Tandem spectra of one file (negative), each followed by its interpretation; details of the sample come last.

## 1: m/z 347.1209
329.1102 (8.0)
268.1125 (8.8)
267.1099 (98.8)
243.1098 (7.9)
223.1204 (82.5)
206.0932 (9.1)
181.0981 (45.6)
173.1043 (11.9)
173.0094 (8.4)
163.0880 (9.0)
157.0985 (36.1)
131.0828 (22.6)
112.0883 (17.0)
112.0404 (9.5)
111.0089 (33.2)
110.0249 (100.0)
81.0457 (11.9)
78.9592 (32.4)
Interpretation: Ion C12H19N4O8-, likely [M-H]- of C12H20N4O8; structure open. Collision energy 27.5.
Peaks:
m/z 329.1102 C12H17N4O7- loss of H2O
m/z 223.1204 C10H15N4O2- loss of C2H4O6
m/z 206.0932 C10H12N3O2- loss of C2H7NO6
m/z 181.0981 C9H13N2O2- loss of C3H6N2O6
m/z 173.1043 C6H13N4O2- loss of C6H6O6
m/z 173.0094 C6H5O6- loss of C6H14N4O2
m/z 163.0880 C9H11N2O- loss of C3H8N2O7
m/z 157.0985 C7H13N2O2- loss of C5H6N2O6
m/z 131.0828 C5H11N2O2-
m/z 112.0883 C5H10N3-
m/z 112.0404 C5H6NO2-
m/z 111.0089 C5H3O3-
m/z 110.0249 C5H4NO2-
m/z 81.0457 C4H5N2-
Chance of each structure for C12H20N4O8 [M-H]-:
N=C(N)NCCCC(NC(=O)C(O)(CC(=O)O)CC(=O)O)C(=O)O 0.29
NC(N)=NCCCC(N)C(=O)OC(=O)CC(O)(CC(=O)O)C(=O)O 0.04
not listed 0.67

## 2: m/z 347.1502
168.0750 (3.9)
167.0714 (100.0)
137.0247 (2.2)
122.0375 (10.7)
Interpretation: Tentatively COc1cc(CC(CO)Oc2ccc(CCCO)cc2O)ccc1O or a related isomer (C19H24O6, [M-H]-). Collision energy 27.5.
Peaks:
m/z 167.0714 C9H11O3- loss of C10H12O3
m/z 122.0375 C7H6O2-•
Chance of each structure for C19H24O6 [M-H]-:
COc1cc(CC(CO)Oc2ccc(CCCO)cc2O)ccc1O 0.41
not listed 0.59

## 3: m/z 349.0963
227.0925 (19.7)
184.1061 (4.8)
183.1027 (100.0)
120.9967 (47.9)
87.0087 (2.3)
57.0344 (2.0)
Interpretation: Formula candidates: C14H21O8S- (76% of fragment height). The first would be C14H22O8S as [M-H]-. If C14H21O8S-: fragment formulas: 227.0925 C11H15O5-, 183.1027 C10H15O3-, 120.9967 C3H5O3S-. Collision energy 27.5.

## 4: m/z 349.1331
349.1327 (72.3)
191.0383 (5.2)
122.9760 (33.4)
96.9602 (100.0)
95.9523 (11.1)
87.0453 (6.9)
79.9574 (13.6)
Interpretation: Ion formula probably C15H25O7S-. Collision energy 27.5.
Peaks:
m/z 349.1327 precursor
m/z 191.0383 C7H11O4S- loss of C8H14O3
m/z 122.9760 C2H3O4S-
m/z 96.9602 HO4S-
m/z 87.0453 C4H7O2-

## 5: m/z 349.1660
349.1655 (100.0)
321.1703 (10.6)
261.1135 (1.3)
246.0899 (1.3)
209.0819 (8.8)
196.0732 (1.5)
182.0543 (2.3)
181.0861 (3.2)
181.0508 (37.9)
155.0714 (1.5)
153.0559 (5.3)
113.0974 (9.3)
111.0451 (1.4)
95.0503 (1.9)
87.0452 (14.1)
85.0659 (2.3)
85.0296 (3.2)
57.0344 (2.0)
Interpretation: Ion formula probably C19H25O6-. Collision energy 27.5.
Peaks:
m/z 349.1655 precursor
m/z 321.1703 C18H25O5- loss of CO
m/z 209.0819 C11H13O4- loss of C8H12O2
m/z 181.0508 C9H9O4- loss of C10H16O2
m/z 153.0559 C8H9O3- loss of C11H16O3
m/z 113.0974 C7H13O-
m/z 95.0503 C6H7O-
m/z 87.0452 C4H7O2-
m/z 85.0659 C5H9O-
m/z 85.0296 C4H5O2-
m/z 57.0344 C3H5O-

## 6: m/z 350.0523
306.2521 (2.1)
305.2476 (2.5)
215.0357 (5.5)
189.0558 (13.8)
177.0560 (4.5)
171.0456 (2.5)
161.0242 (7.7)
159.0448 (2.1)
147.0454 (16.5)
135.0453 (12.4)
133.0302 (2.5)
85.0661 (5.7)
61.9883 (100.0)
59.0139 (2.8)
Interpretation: Formula candidates: C15H12NO9- (83% of fragment height); C16H16NO4S2- (83% of fragment height). If C15H12NO9-: peaks explained: 215.0357 C12H7O4-, 189.0558 C11H9O3-, 177.0560 C10H9O3-, 161.0242 C9H5O3-, 147.0454 C9H7O2-, 135.0453 C8H7O2-. Collision energy 27.5.

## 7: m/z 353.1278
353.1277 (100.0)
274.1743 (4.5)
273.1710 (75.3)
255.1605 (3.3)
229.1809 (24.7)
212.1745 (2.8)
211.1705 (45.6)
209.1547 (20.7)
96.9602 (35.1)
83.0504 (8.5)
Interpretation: Ion formula probably C14H25O8S-. Collision energy 27.5.
Peaks:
m/z 353.1277 precursor
m/z 273.1710 C14H25O5- loss of SO3
m/z 255.1605 C14H23O4- loss of H2O4S
m/z 229.1809 C13H25O3- loss of CO5S
m/z 211.1705 C13H23O2- loss of CH2O6S
m/z 209.1547 C13H21O2- loss of CH4O6S
m/z 96.9602 HO4S-
m/z 83.0504 C5H7O-

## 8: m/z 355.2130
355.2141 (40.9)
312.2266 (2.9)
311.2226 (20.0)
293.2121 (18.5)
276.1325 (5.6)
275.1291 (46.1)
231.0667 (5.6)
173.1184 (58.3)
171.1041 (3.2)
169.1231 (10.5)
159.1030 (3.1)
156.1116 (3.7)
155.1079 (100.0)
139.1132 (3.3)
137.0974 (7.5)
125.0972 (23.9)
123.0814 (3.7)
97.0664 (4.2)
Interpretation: Ion formula probably C19H31O6-. Collision energy 27.5.
Peaks:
m/z 355.2141 precursor
m/z 311.2226 C18H31O4- loss of CO2
m/z 293.2121 C18H29O3- loss of CH2O3
m/z 275.1291 C16H19O4- loss of C3H12O2
m/z 173.1184 C9H17O3- loss of C10H14O3
m/z 169.1231 C10H17O2- loss of C9H14O4
m/z 155.1079 C9H15O2-
m/z 137.0974 C9H13O-
m/z 125.0972 C8H13O-
m/z 97.0664 C6H9O-

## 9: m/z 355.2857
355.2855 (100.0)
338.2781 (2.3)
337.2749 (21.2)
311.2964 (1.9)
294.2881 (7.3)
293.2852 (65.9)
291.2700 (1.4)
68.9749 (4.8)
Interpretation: Tentatively Japanic acid, O=C(O)CCCCCCCCCCCCCCCCCCCC(=O)O or a related isomer (C21H40O4, [M-H]-). Collision energy 27.5.
Peaks:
m/z 355.2855 precursor
m/z 337.2749 C21H37O3- loss of H2O
m/z 293.2852 C20H37O- loss of CH2O3
Chance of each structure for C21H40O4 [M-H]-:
Japanic acid, O=C(O)CCCCCCCCCCCCCCCCCCCC(=O)O 0.39
not listed 0.61

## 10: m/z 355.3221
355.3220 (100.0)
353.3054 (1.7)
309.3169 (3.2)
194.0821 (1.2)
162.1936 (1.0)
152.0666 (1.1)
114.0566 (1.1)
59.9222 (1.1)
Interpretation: The ion is C22H43O3-. Collision energy 27.5.

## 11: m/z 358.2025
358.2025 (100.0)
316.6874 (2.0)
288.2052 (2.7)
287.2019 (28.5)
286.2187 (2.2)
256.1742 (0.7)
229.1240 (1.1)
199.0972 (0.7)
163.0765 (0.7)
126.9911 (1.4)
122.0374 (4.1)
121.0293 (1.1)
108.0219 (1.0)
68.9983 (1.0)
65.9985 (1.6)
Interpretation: Likely Oxasetin, CCCC1C(C)=CC2CC(C)CCC2C1(C)C(=O)C1=C(O)C(=O)NC1=O (C21H29NO4, [M-H]-). Collision energy 27.5.
Peaks:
m/z 358.2025 precursor
m/z 287.2019 C19H27O2- loss of C2HNO2
m/z 286.2187 C19H28NO- loss of C2O3
m/z 122.0374 C7H6O2-•
m/z 65.9985 C3NO-
Chance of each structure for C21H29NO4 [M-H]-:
Oxasetin, CCCC1C(C)=CC2CC(C)CCC2C1(C)C(=O)C1=C(O)C(=O)NC1=O 0.70
not listed 0.30

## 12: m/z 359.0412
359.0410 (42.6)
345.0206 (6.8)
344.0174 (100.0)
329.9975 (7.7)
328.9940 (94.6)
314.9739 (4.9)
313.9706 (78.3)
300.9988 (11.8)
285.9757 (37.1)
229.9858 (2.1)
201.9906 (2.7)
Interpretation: Tentatively COc1cc2c(=O)oc3c(O)c(OC)c(OC)c4c(=O)oc(c1O)c2c34 or a related isomer (C17H12O9, [M-H]-). Collision energy 27.5.

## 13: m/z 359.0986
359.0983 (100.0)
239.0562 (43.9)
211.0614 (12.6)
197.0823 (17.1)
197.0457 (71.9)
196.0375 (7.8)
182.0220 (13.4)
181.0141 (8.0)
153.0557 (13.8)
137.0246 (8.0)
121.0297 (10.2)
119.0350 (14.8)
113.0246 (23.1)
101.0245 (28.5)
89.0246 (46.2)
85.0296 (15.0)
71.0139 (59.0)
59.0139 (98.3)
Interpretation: Tentatively COc1cc(C(=O)OCC2OC(O)C(O)C(O)C2O)cc(OC)c1O or a related isomer (C15H20O10, [M-H]-). Class: Tannins. Collision energy 27.5.
Peaks:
m/z 359.0983 precursor
m/z 239.0562 C11H11O6- loss of C4H8O4
m/z 211.0614 C10H11O5- loss of C5H8O5
m/z 197.0823 C10H13O4- loss of C5H6O6
m/z 197.0457 C9H9O5- loss of C6H10O5
m/z 182.0220 C8H6O5-•
m/z 181.0141 C8H5O5- loss of C7H14O5
m/z 153.0557 C8H9O3-
m/z 137.0246 C7H5O3-
m/z 121.0297 C7H5O2-
m/z 119.0350 C4H7O4-
m/z 113.0246 C5H5O3-
m/z 101.0245 C4H5O3-
m/z 89.0246 C3H5O3-
m/z 85.0296 C4H5O2-
m/z 71.0139 C3H3O2-
m/z 59.0139 C2H3O2-
Chance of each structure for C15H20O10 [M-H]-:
COc1cc(C(=O)OCC2OC(O)C(O)C(O)C2O)cc(OC)c1O 0.64
not listed 0.36

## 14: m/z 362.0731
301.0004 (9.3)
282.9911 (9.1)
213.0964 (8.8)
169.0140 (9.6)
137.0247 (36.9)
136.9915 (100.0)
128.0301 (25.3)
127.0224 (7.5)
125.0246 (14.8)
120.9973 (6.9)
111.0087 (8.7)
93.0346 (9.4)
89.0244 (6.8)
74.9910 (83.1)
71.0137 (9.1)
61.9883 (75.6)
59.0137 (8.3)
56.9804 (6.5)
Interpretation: Formula candidates: C14H20NO6S2- (86% of fragment height). Fragments with one fitting formula: 125.0246 C6H5O3-, 111.0087 C5H3O3-, 93.0346 C6H5O-, 89.0244 C3H5O3-, 71.0137 C3H3O2-, 59.0137 C2H3O2-. Collision energy 27.5.

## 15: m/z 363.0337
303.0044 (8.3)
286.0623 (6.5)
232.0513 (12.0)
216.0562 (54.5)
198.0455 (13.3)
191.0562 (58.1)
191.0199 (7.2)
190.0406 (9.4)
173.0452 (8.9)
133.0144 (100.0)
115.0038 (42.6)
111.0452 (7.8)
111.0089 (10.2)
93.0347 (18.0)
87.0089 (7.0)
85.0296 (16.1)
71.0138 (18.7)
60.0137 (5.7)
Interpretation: Fragments with one fitting formula: 115.0038 C4H3O4-, 111.0452 C6H7O2-, 111.0089 C5H3O3-, 93.0347 C6H5O-, 87.0089 C3H3O3-, 85.0296 C4H5O2-, 71.0138 C3H3O2-. Commonly read as 93.0347 (phenolate), though other structures fit. Collision energy 27.5.

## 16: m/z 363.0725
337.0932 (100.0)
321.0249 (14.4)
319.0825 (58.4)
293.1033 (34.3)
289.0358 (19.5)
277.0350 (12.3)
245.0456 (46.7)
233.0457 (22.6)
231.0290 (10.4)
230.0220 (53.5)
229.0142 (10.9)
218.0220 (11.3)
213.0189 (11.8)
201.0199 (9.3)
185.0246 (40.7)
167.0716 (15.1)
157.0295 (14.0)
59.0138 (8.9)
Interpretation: The ion is C17H15O9-. Collision energy 27.5.
Peaks:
m/z 321.0249 C14H9O9- loss of C3H6
m/z 319.0825 C16H15O7- loss of CO2
m/z 289.0358 C14H9O7- loss of C3H6O2
m/z 277.0350 C13H9O7- loss of C4H6O2
m/z 245.0456 C13H9O5- loss of C4H6O4
m/z 233.0457 C12H9O5- loss of C5H6O4
m/z 218.0220 C11H6O5-•
m/z 167.0716 C9H11O3- loss of C8H4O6
m/z 59.0138 C2H3O2-

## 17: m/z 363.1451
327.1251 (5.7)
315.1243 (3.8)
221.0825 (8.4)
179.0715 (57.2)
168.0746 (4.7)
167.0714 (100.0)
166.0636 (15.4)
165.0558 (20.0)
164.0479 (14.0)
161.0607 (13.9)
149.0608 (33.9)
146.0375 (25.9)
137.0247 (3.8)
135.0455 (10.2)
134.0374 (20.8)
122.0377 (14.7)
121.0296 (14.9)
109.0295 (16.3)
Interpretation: Likely COc1cc(C(O)C(CO)Oc2ccc(CCCO)cc2O)ccc1O (C19H24O7, [M-H]-). Collision energy 27.5.
Peaks:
m/z 327.1251 C19H19O5- loss of 2 H2O
m/z 221.0825 C12H13O4- loss of C7H10O3
m/z 179.0715 C10H11O3- loss of C9H12O4
m/z 167.0714 C9H11O3- from *Oc1ccc(CCCO)cc1O
m/z 166.0636 C9H10O3-•
m/z 165.0558 C9H9O3- from *Oc1ccc(CCCO)cc1O
m/z 164.0479 C9H8O3-•
m/z 161.0607 C10H9O2-
m/z 149.0608 C9H9O2- from *c1ccc(CCCO)cc1O
m/z 146.0375 C9H6O2-•
m/z 135.0455 C8H7O2-
m/z 134.0374 C8H6O2-•
m/z 122.0377 C7H6O2-•
m/z 121.0296 C7H5O2- from *c1ccc(O)c(OC)c1
m/z 109.0295 C6H5O2-
Chance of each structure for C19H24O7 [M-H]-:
COc1cc(C(O)C(CO)Oc2ccc(CCCO)cc2O)ccc1O 0.72
not listed 0.28

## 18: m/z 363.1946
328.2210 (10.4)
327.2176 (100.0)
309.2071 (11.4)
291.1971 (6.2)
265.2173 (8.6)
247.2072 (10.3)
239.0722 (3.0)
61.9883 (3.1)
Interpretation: Ion formula probably C18H32ClO5-. Collision energy 27.5.
Peaks:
m/z 327.2176 C18H31O5- loss of HCl
m/z 309.2071 C18H29O4- loss of H3ClO
m/z 291.1971 C18H27O3- loss of H5ClO2
m/z 265.2173 C17H29O2- loss of CH3ClO3
m/z 247.2072 C17H27O- loss of CH5ClO4

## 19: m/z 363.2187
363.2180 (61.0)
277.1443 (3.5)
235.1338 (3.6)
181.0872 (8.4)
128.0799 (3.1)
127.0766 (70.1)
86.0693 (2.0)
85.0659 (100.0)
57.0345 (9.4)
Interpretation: Formula candidates: C21H31O5- (91% of fragment height). If C21H31O5-: assigned ions: 181.0872 C10H13O3-, 127.0766 C7H11O2-, 85.0659 C5H9O-, 57.0345 C3H5O-. Collision energy 27.5.

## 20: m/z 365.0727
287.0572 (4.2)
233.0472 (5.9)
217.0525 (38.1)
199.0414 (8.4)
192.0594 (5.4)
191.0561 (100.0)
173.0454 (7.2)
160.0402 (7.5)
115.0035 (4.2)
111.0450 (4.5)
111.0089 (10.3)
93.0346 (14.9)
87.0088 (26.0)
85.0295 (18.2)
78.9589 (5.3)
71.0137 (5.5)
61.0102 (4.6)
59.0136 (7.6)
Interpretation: Fragments with one fitting formula: 111.0089 C5H3O3-, 93.0346 C6H5O-, 87.0088 C3H3O3-, 85.0295 C4H5O2-, 71.0137 C3H3O2-, 59.0136 C2H3O2-. Collision energy 27.5.

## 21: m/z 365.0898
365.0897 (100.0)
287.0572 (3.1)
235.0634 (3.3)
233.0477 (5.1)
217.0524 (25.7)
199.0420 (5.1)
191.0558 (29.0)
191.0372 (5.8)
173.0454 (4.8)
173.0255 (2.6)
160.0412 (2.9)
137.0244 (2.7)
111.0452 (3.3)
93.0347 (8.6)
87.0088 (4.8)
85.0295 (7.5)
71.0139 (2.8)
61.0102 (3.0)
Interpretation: Likely metal adduct ion. Collision energy 27.5.

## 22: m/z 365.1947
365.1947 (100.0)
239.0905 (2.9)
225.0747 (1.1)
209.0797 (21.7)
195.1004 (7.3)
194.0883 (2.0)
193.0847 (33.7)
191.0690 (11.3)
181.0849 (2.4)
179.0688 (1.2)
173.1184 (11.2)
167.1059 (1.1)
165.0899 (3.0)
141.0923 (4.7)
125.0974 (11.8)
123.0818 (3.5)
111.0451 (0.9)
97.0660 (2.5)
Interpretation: Fragments with one fitting formula: 173.1184 C9H17O3-, 141.0923 C8H13O2-, 125.0974 C8H13O-, 123.0818 C8H11O-, 97.0660 C6H9O-. Collision energy 27.5.

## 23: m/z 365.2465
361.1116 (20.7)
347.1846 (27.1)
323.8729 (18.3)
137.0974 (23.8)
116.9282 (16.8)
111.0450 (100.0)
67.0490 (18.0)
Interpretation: Formula candidates: C18H38O5P- (40% of fragment height). Fragments with one fitting formula: 137.0974 C9H13O-, 111.0450 C6H7O2-. Collision energy 27.5.

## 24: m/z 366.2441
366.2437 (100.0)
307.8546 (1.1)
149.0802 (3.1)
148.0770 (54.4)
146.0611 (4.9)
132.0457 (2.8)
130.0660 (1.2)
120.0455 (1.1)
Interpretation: Likely N-benzyl-3-(3,5-ditert-butyl-4-hydroxyphenyl)propanamide, CC(C)(C)c1cc(CCC(=O)NCc2ccccc2)cc(C(C)(C)C)c1O (C24H33NO2, [M-H]-). Class: Benzene and substituted derivatives. Collision energy 27.5.
Peaks:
m/z 366.2437 precursor
m/z 148.0770 C9H10NO- from *CC(=O)NCc1ccccc1
m/z 146.0611 C9H8NO- from *CC(=O)NCc1ccccc1
m/z 132.0457 C8H6NO- from *C(=O)NCc1ccccc1
Chance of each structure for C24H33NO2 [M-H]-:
N-benzyl-3-(3,5-ditert-butyl-4-hydroxyphenyl)propanamide, CC(C)(C)c1cc(CCC(=O)NCc2ccccc2)cc(C(C)(C)C)c1O 0.72
not listed 0.28

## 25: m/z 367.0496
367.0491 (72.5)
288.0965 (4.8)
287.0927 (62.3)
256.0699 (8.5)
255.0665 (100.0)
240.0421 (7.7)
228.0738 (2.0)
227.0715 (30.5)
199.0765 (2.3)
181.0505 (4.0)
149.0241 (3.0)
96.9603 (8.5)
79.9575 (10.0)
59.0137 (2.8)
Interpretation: Ion C16H15O8S-, likely [M-H]- of C16H16O8S; structure open. Collision energy 27.5.
Peaks:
m/z 367.0491 precursor
m/z 287.0927 C16H15O5- loss of SO3
m/z 255.0665 C15H11O4- loss of CH4O4S
m/z 227.0715 C14H11O3- loss of C2H4O5S
m/z 181.0505 C9H9O4- loss of C7H6O4S
m/z 96.9603 HO4S-

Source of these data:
Study organism: Callistemon rigidus
Instrument: Q Exactive
Study: Reference metabolome of Callistemon rigidus, several tissues, redundant spectra removed
